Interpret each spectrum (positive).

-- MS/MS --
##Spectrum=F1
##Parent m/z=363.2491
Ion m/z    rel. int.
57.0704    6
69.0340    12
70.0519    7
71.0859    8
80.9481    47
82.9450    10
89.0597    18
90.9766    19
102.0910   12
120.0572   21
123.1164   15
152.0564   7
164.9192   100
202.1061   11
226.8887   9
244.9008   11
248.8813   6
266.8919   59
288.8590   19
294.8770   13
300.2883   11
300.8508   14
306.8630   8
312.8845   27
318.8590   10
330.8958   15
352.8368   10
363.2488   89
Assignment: Small ions: 89.0597 C4H9O2+, 71.0859 C5H11+, 69.0340 C4H5O+, 57.0704 C4H9+. RT 2.0 min.

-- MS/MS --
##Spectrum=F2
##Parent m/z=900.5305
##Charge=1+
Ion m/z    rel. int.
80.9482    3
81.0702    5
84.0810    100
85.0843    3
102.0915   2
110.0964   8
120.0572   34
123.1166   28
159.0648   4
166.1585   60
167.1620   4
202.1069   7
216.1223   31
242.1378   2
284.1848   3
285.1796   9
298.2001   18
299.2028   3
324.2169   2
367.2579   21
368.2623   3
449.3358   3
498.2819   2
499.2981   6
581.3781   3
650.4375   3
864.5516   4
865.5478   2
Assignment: Small ions: 166.1585 C11H20N+, 110.0964 C7H12N+, 84.0810 C5H10N+, 81.0702 C6H9+. RT 1.9 min.

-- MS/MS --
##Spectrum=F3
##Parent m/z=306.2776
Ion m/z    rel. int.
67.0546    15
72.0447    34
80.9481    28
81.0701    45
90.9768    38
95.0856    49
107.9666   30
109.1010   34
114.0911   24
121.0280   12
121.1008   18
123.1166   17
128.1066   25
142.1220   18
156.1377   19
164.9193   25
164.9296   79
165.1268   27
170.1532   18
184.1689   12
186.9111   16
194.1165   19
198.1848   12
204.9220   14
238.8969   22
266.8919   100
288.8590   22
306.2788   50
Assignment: Tentative composition C20H36NO+. RT 2.1 min.

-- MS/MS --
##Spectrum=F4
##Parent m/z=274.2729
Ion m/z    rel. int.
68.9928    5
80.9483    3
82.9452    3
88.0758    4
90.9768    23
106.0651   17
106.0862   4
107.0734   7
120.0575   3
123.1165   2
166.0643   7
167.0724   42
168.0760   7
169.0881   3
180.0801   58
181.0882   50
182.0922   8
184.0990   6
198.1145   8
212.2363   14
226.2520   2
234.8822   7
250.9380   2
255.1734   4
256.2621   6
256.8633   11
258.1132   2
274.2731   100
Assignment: Tentative composition C16H36NO2+. This spectrum alone may not be enough to confirm it. RT 2.0 min.

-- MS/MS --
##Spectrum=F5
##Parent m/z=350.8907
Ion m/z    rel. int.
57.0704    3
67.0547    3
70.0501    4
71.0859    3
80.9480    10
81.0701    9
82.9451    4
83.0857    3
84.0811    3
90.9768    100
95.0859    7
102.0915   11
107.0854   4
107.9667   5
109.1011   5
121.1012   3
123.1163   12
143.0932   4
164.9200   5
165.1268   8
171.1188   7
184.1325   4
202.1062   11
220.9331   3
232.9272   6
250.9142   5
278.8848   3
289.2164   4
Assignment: Small ions: 102.0915 C5H12NO+, 95.0859 C7H11+, 81.0701 C6H9+. RT 2.0 min.

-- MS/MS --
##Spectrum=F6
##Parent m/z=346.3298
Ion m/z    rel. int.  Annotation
57.0705    1
80.9482    13
82.9452    2
88.0758    4          C4H10NO+
89.0598    2
90.9767    4
102.0913   7          C5H12NO+
112.0991   2
123.1166   3
132.1013   2          C6H14NO2+
136.0615   2
149.0180   2
150.1121   4          C6H16NO3+ (loss of C14H28)
164.9185   4
164.9300   2
220.9336   1
232.9272   1
240.2681   1
278.8853   3
284.2644   1
284.2936   46         C18H38NO+ (loss of C2H6O2)
285.2970   7
296.8959   2
300.8523   9
318.8634   6
328.3194   4          C20H42NO2+ (loss of H2O)
341.8756   2
346.3304   100        C20H44NO3+ precursor
Assignment: Likely 2-[2-(2-hydroxyethoxy)ethyl-tetradecylamino]ethanol, CCCCCCCCCCCCCCN(CCO)CCOCCO or a close isomer (C20H43NO3, [M+H]+). Class: Organonitrogen compounds. RT 2.1 min.
Structure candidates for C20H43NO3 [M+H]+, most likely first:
2-[2-(2-hydroxyethoxy)ethyl-tetradecylamino]ethanol, CCCCCCCCCCCCCCN(CCO)CCOCCO (73%)
something else (27%)

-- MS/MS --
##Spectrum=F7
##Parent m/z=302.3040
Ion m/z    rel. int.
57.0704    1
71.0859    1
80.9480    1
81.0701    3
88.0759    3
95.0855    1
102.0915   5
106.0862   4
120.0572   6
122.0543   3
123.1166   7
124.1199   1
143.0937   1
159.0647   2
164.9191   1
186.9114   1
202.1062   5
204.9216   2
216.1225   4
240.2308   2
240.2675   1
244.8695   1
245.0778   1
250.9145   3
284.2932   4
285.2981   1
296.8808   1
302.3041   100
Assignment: The ion is C18H40NO2+. RT 2.0 min.

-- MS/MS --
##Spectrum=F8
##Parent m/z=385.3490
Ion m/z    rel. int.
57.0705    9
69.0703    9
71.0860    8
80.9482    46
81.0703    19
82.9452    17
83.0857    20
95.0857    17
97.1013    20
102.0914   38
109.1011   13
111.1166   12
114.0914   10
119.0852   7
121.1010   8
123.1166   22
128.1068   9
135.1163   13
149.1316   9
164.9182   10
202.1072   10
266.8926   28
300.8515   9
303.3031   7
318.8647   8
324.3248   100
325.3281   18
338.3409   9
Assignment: The ion is C23H46NO3+. The selected precursor is its M+1 isotope peak. RT 2.0 min.

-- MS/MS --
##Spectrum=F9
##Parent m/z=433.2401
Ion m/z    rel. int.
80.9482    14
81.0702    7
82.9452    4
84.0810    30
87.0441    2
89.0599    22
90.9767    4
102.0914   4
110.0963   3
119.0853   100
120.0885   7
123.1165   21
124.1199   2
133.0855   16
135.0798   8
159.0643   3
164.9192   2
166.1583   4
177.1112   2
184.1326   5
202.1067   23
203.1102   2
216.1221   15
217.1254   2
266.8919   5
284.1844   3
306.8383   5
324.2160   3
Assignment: Small ions: 119.0853 C9H11+, 89.0599 C4H9O2+, 84.0810 C5H10N+, 81.0702 C6H9+. RT 2.0 min.

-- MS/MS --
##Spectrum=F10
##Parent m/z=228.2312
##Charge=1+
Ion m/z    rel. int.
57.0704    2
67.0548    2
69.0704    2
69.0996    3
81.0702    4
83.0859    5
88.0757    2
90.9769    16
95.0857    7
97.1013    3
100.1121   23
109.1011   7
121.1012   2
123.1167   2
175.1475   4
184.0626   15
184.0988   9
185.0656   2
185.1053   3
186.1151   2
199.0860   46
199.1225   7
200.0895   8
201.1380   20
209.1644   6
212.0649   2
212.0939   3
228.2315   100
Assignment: Tentative composition C14H30NO+. This spectrum alone may not be enough to confirm it. RT 2.0 min.

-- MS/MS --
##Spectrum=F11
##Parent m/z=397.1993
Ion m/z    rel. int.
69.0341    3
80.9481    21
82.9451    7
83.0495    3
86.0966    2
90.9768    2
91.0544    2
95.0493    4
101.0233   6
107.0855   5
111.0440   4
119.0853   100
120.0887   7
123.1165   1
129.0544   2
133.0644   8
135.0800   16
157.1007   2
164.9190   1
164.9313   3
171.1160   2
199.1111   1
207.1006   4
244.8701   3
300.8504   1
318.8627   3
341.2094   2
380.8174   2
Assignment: Tentative formulas, best first: C24H29O5+ (65% of fragment height). Assuming C24H29O5+: peaks explained: 207.1006 C12H15O3+, 135.0800 C9H11O+, 133.0644 C9H9O+, 119.0853 C9H11+, 111.0440 C6H7O2+, 107.0855 C8H11+, 101.0233 C4H5O3+. RT 2.0 min.

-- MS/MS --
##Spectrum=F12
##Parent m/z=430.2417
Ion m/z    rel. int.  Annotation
80.9481    17
81.0701    8          C6H9+
82.9452    6
84.0811    6          C5H10N+
85.0650    10         C5H9O+
89.0598    5          C4H9O2+
90.9768    6
91.0576    7
95.0856    5          C7H11+
97.1012    6          C7H13+
102.0914   6          C5H12NO+
115.0387   6          C5H7O3+
116.0704   6          C5H10NO2+
119.0852   5          C9H11+
123.1165   34
133.1004   5          C10H13+
159.0646   16         C7H11O4+
164.9183   5
176.0908   4          C7H14NO4+
202.1065   4          C9H16NO4+
216.1222   100        C10H18NO4+
217.1258   7
242.1378   4          C12H20NO4+ (loss of C9H16O4)
303.3033   5
321.3145   6
338.3401   12
339.3445   4
359.0269   5
Assignment: [M+H]+ of C21H35NO8; a weak lead is COC(=O)CCC(=O)OCCN1C(C)(C)CC(OC(=O)CCC(=O)OC)CC1(C)C or something close to it. RT 2.0 min.
Structure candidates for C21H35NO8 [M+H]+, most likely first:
COC(=O)CCC(=O)OCCN1C(C)(C)CC(OC(=O)CCC(=O)OC)CC1(C)C (27%)
CC1(C)CC(OC(=O)CCCC(=O)O)CC(C)(C)N1CCOC(=O)CCCC(=O)O (in silico) (6%)
something else (67%)

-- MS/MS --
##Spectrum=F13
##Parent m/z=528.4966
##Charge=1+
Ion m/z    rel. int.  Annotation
57.0705    35         C4H9+
71.0860    51         C5H11+
80.9482    100
81.0701    4
82.9452    19
84.0809    4
85.1014    43         C6H13+
89.0599    40
90.9766    24
96.9219    4
98.1050    5
99.1170    4          C7H15+
101.0596   21         C5H9O2+
102.0915   15
105.0700   4          C8H9+
107.9669   4
109.1011   4          C8H13+
111.0440   17         C6H7O2+
114.0663   5
119.0853   15         C9H11+
123.1163   8
129.0542   34         C6H9O3+
133.0855   22
147.0644   43         C6H11O4+
164.9193   4
183.1735   8          C12H23O+
220.9336   13
316.8684   4
Assignment: Tentative composition C32H66NO4+. This ion alone may not settle the call. RT 2.1 min.

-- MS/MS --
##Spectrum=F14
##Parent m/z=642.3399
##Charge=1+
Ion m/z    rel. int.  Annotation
68.9492    7
80.9482    10
82.9453    3
84.0812    2
89.0599    3
90.9768    1
98.1074    1
105.0697   3
107.0490   8          C7H7O+
121.0644   1
123.1166   1
133.0644   8          C9H9O+
133.0856   1
135.0800   96         C9H11O+
136.0833   5
145.0644   3
147.0797   5          C10H11O+
159.0800   4
161.0953   8          C11H13O+
173.0954   10         C12H13O+
184.0722   2
191.1059   100        C12H15O2+
192.1093   7
202.1067   1
216.1227   1
217.1222   1
325.1784   4
Assignment: Tentatively CC(C)(c1ccc(OCC(O)COc2ccc(C(C)(C)c3ccc(OCC4CO4)cc3)cc2)cc1)c1ccc(OCC2CO2)cc1 (C39H44O7, [M+NH4]+). Class: Benzene and substituted derivatives. RT 1.9 min.
Structure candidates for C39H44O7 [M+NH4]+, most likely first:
CC(C)(c1ccc(OCC(O)COc2ccc(C(C)(C)c3ccc(OCC4CO4)cc3)cc2)cc1)c1ccc(OCC2CO2)cc1 (69%)
something else (31%)

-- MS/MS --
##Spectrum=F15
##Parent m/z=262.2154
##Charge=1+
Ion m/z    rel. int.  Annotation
80.9481    15
81.0701    3
82.9451    2
83.0495    2
85.0286    2
86.0966    50         C5H12N+ (loss of C12H16O)
87.1001    2
93.0699    2
95.0856    4
107.0854   2
109.1010   3
111.0439   2
116.0525   2
119.0851   2
121.1007   3
123.1162   2
133.1008   2
135.0802   2
135.1166   2
142.9476   5
149.0231   2
149.1322   2
163.1477   2
164.9206   4
164.9304   28
177.1268   100        C12H17O+ (loss of C5H11N)
178.1301   11
262.2156   61         C17H28NO+ precursor
Assignment: Likely formula C17H27NO ([M+H]+, ion C17H28NO+). RT 2.0 min.

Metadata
Organism: Mus musculus
Mass spectrometer: Q Exactive Plus
Strain: Neuro-2a
Treatment: imidacloprid
Material: cells
Project: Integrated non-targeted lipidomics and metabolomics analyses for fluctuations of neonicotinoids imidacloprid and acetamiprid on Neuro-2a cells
